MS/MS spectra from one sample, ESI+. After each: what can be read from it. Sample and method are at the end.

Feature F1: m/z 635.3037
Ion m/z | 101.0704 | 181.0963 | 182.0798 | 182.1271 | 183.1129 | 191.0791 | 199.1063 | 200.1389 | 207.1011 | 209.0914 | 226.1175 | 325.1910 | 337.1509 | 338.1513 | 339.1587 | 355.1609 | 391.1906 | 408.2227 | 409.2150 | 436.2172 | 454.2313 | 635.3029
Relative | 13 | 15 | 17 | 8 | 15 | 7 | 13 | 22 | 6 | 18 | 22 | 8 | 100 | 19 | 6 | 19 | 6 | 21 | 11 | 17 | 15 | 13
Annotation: [M+H]+ of C29H42N6O10; a weak lead is CC(C)C(NC(=O)C(CCC(N)=O)NC(=O)C1CCCN1C(=O)C(N)CCC(=O)O)C(=O)NC(Cc1ccc(O)cc1)C(=O)O or something close to it. Confidence 0.63. RT 3.1 min.
Possible structures for C29H42N6O10 [M+H]+ (probability): CC(C)C(NC(=O)C(CCC(N)=O)NC(=O)C1CCCN1C(=O)C(N)CCC(=O)O)C(=O)NC(Cc1ccc(O)cc1)C(=O)O 63% | not listed 37%
Peak formulas, by exact mass: 101.0704 = C4H9N2O+ | 181.0963 = C9H13N2O2+ | 182.0798 = C9H12NO3+ | 183.1129 = C9H15N2O2+ | 199.1063 = C9H15N2O3+ | 200.1389 = C9H18N3O2+ | 207.1011 = C12H15O3+ | 209.0914 = C10H13N2O3+ | 226.1175 = C10H16N3O3+ | 325.1910 = C20H25N2O2+ | 355.1609 = C15H23N4O6+ | 454.2313 = C25H32N3O5+ | 635.3029 = precursor

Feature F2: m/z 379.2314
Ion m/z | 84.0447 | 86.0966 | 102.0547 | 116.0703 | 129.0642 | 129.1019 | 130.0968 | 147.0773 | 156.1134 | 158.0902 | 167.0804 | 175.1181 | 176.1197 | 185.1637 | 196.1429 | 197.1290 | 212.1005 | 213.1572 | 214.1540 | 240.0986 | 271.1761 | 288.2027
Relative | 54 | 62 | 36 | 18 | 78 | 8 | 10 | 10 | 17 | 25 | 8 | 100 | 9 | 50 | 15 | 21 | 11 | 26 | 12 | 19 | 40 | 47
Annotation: Low-mass fragments fit 130.0968 C5H12N3O+, 116.0703 C5H10NO2+, 102.0547 C4H8NO2+, 86.0966 C5H12N+, 84.0447 C4H6NO+. RT 3.3 min.

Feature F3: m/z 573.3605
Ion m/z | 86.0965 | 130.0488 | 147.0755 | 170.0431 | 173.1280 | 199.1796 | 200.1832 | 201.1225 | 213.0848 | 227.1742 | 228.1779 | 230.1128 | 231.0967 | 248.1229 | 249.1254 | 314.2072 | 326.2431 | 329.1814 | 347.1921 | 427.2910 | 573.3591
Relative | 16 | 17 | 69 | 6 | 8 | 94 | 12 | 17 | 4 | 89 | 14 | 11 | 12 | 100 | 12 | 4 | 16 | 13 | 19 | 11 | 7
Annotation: [M+H]+ of C26H48N6O8; a weak lead is CCC(C)C(NC(=O)C(N)CC(C)C)C(=O)NC(C(=O)NC(C(=O)NC(CCC(N)=O)C(=O)O)C(C)O)C(C)C or something close to it. Confidence 0.52. RT 3.3 min.
Possible structures for C26H48N6O8 [M+H]+ (probability): CCC(C)C(NC(=O)C(N)CC(C)C)C(=O)NC(C(=O)NC(C(=O)NC(CCC(N)=O)C(=O)O)C(C)O)C(C)C 25% | not listed 75%
Peak formulas, by exact mass: 86.0965 = C5H12N+ | 130.0488 = C5H8NO3+ | 147.0755 = C5H11N2O3+ | 173.1280 = C8H17N2O2+ | 199.1796 = C11H23N2O+ | 201.1225 = C9H17N2O3+ | 227.1742 = C12H23N2O2+ | 230.1128 = C9H16N3O4+ | 248.1229 = C9H18N3O5+ | 314.2072 = C15H28N3O4+ | 326.2431 = C17H32N3O3+ | 329.1814 = C14H25N4O5+ | 347.1921 = C14H27N4O6+ | 427.2910 = C21H39N4O5+ | 573.3591 = precursor

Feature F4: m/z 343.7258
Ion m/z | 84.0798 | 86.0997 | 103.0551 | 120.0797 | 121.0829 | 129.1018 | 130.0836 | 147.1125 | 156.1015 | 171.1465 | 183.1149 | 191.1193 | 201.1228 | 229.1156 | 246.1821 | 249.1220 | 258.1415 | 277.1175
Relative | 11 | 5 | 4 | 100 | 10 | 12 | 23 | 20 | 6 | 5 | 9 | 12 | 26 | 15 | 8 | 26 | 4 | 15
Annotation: Low-mass fragments fit 120.0797 C8H10N+, 84.0798 C5H10N+. RT 3.3 min.

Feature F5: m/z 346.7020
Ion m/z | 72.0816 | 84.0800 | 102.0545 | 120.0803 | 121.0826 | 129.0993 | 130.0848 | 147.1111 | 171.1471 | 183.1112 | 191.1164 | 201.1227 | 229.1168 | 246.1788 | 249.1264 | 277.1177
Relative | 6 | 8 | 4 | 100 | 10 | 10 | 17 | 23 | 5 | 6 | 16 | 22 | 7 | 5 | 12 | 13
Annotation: Low-mass fragments fit 120.0803 C8H10N+, 84.0800 C5H10N+. RT 3.3 min.

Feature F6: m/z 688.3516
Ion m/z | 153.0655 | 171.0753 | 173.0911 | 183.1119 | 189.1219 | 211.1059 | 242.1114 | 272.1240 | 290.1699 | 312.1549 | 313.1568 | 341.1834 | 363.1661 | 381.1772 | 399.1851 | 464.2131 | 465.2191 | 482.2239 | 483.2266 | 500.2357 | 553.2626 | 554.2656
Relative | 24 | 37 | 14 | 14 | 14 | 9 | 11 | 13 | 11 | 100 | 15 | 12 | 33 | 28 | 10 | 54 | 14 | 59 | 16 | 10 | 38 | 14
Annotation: Low-mass fragments fit 173.0911 C7H13N2O3+, 171.0753 C7H11N2O3+. RT 3.4 min.

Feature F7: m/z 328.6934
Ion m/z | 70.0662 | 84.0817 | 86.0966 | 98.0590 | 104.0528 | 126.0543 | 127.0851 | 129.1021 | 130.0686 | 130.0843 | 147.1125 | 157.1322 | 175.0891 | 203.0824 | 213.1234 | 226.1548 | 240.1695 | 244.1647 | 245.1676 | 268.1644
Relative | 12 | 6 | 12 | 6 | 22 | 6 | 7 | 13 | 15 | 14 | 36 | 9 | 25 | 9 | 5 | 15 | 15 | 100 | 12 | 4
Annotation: Low-mass fragments fit 86.0966 C5H12N+. RT 3.5 min.

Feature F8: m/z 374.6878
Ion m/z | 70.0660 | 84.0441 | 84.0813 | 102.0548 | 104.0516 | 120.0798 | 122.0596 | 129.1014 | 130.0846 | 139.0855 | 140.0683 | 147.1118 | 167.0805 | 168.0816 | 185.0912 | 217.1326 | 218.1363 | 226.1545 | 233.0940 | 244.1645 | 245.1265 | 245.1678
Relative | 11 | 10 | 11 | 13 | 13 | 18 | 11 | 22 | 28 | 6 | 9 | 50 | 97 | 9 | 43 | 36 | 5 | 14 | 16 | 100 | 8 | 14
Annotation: Low-mass fragments fit 147.1118 C6H15N2O2+, 120.0798 C8H10N+, 102.0548 C4H8NO2+, 84.0813 C5H10N+, 84.0441 C4H6NO+. RT 3.5 min.

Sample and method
Source given for the study: food metagenome
Mass spectrometer: maXis
Method: C18 RP-UHPLC, Bruker maXis Impact Q-TOF, positive mode LC-MS/MS
Material: food and beverage
Extract: ethanol
Data set: Global Foodomics dataset 3500
Tags: food
